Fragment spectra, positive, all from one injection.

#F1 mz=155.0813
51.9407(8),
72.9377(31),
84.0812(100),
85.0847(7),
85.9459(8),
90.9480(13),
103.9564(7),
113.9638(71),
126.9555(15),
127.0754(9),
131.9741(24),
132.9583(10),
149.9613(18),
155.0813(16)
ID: C7H11N2O2+; most likely C7H10N2O2 as [M+H]+. No structure assigned. Some main peaks are unassigned, so the spectrum may be mixed. RT = 0.9 min

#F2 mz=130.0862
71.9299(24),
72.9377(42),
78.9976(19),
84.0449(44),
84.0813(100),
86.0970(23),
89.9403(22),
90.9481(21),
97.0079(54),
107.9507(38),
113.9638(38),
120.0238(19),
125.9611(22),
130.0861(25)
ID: C6H12NO2+; most likely C6H11NO2 as [M+H]+. No structure assigned. Some main peaks are unassigned, so the spectrum may be mixed. RT = 1.2 min

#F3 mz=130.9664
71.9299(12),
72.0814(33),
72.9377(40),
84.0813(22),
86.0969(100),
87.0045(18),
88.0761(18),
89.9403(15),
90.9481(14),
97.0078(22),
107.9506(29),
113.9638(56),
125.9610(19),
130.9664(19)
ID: Reads as iron adduct ion (FeC2H5NO2+). (p = 0.97). RT = 2.3 min

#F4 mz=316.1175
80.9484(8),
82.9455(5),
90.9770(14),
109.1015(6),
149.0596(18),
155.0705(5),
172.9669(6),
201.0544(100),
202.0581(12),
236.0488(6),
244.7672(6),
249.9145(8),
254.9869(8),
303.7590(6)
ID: Ion formula probably C17H18NO5+. (p = 0.88). RT = 4.0 min.
Assigned peaks: 109.1015 C8H13+; 149.0596 C9H9O2+; 155.0705 C8H11O3+; 201.0544 C12H9O3+

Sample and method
Species: Homo sapiens
Instrument: Q Exactive
Study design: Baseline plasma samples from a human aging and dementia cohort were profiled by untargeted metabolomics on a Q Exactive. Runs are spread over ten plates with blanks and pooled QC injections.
Material: blood plasma
Data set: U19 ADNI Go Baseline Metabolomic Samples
